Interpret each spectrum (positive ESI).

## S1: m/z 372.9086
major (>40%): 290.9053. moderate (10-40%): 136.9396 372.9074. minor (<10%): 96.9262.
Likely inorganic or metal-containing ion. (p = 0.80). Retention 0.4 min.

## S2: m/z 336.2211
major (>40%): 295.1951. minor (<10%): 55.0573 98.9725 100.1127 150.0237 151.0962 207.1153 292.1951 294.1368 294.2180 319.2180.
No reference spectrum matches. Candidate ion formulas, none certain: C16H34NO4S+, score 0.23. By mass alone: 100.1127 C6H14N+. Retention 2.3 min.

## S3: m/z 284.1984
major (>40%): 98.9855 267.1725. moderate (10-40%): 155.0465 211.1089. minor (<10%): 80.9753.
The ion is C12H31NO4P+. Likely class: Organic phosphoric acids and derivatives. (p = 1.00). Retention 1.1 min.
Peak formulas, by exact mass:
  267.1725 = C12H28O4P+ (NH3 lost)
  211.1089 = C8H20O4P+ (C4H11N lost)
  155.0465 = C4H12O4P+ (C8H19N lost)

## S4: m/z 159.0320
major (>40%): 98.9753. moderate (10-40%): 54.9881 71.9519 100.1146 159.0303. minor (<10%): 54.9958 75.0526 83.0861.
Likely inorganic or metal-containing ion. (p = 0.80). Retention 0.1 min.

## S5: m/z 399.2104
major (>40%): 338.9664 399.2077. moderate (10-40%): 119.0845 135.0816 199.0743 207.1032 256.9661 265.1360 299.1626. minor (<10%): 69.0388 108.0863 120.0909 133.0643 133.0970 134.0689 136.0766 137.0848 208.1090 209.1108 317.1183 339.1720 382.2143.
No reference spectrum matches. No formula scored well. By mass alone: 136.0766 C8H10NO+, 133.0970 C5H13N2O2+. Possible markers: 136.0766 (tyrosine immonium). Retention 1.1 min.

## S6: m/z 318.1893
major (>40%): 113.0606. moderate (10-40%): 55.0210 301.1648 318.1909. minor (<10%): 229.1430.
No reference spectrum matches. Candidate ion formulas, none certain: C15H28NO6+, score 0.74. If C15H28NO6+: assigned ions: 301.1648 C15H25O6+, 113.0606 C6H9O2+. Precursor loses NH3 to 301.1648. Retention 0.6 min.

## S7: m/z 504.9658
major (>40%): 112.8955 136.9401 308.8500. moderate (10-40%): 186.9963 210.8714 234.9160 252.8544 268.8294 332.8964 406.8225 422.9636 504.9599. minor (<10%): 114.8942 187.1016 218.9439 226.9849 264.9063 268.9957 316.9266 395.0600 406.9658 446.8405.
Likely inorganic or metal-containing ion. (p = 0.80). Retention 0.4 min.

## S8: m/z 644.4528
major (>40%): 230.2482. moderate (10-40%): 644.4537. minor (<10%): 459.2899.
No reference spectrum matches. Candidate ion formulas, none certain: C38H62NO7+, score 0.41. Retention 0.9 min.

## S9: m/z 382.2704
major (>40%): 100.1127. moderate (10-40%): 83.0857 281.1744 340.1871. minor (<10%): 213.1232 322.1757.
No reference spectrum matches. No formula scored well. By mass alone: 100.1127 C6H14N+, 83.0857 C6H11+. Retention 1.9 min.

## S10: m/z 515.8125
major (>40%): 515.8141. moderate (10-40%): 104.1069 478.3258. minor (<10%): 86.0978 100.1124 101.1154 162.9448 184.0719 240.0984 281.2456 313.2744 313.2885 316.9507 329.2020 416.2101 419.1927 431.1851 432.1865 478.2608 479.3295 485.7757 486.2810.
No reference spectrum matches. No formula scored well. By mass alone: 104.1069 C5H14NO+, 100.1124 C6H14N+. Possible markers: 104.1069 (choline). Retention 1.6 min.

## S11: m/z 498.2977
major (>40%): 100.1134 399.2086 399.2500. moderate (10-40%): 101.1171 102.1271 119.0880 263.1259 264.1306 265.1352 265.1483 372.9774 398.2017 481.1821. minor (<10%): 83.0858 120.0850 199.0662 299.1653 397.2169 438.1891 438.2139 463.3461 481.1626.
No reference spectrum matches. No formula scored well. By mass alone: 102.1271 C6H16N+, 83.0858 C6H11+. Retention 1.0 min.

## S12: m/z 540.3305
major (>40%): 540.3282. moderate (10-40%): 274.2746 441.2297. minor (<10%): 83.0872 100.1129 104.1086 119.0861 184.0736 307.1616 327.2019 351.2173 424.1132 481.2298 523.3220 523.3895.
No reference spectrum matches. Candidate ion formulas, none certain: C32H46NO6+, score 0.38. By mass alone: 119.0861 C9H11+, 100.1129 C6H14N+. Retention 1.1 min.

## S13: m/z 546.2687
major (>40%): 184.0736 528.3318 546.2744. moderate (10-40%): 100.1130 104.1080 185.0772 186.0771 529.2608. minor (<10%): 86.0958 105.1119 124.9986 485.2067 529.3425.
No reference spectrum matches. No formula scored well. By mass alone: 104.1080 C5H14NO+, 100.1130 C6H14N+, 86.0958 C5H12N+. Possible markers: 104.1080 (choline). Retention 1.2 min.

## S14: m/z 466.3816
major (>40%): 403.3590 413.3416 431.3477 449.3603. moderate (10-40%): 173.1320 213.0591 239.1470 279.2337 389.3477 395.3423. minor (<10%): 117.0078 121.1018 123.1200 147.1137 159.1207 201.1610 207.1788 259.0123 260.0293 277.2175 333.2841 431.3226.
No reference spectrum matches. No formula scored well. Precursor loses H2O + NH3 to 431.3477. By mass alone: 173.1320 C13H17+, 121.1018 C9H13+. Retention 2.0 min.

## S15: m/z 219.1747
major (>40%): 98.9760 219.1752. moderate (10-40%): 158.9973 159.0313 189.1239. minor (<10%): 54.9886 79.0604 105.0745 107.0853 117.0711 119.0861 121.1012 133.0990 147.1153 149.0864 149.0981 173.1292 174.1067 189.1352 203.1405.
The ion is C15H23O+. May be an in-source fragment. Much of the strong signal is not assigned to this ion. Retention 1.1 min.

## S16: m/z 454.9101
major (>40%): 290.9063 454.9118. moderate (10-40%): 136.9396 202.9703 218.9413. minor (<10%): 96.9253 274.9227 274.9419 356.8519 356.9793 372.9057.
Likely inorganic or metal-containing ion. (p = 0.80). Retention 0.4 min.

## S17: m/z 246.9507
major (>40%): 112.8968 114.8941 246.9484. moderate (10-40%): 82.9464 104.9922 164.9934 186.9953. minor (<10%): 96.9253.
Likely inorganic or metal-containing ion. (p = 0.80). Retention 0.4 min.

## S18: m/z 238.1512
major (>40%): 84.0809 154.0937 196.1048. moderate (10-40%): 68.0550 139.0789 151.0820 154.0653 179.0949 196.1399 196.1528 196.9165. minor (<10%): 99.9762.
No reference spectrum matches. No formula scored well. Precursor loses C3H6 to 196.1048. By mass alone: 84.0809 C5H10N+. Possible markers: 84.0809 (lysine or pipecolate immonium). Retention 1.9 min.

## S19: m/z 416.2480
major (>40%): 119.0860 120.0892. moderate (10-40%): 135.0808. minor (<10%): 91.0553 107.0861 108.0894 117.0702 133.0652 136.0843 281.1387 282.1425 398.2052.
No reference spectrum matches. No formula scored well. By mass alone: 135.0808 C9H11O+, 119.0860 C9H11+. Retention 0.7 min.

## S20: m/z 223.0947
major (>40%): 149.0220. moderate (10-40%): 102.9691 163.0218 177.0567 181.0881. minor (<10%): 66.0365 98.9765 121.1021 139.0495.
The ion is C12H15O4+. A better scan would help confirm this. Retention 1.2 min.

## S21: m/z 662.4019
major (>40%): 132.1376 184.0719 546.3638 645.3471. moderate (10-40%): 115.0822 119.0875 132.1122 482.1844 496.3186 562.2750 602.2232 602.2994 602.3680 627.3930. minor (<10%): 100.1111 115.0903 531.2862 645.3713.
Best ion formula, uncertain: C33H61NO10P+. Retention 2.2 min.

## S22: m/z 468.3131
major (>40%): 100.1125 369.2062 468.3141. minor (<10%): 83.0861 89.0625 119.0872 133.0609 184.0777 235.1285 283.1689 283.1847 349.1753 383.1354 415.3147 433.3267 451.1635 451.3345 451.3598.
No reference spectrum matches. No formula scored well. By mass alone: 100.1125 C6H14N+, 83.0861 C6H11+. Retention 1.4 min.

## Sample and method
Sample origin: Homo sapiens
Method: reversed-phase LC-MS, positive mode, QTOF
Treatment: rest
Clinical group: healthy control
Material: plasma
Project: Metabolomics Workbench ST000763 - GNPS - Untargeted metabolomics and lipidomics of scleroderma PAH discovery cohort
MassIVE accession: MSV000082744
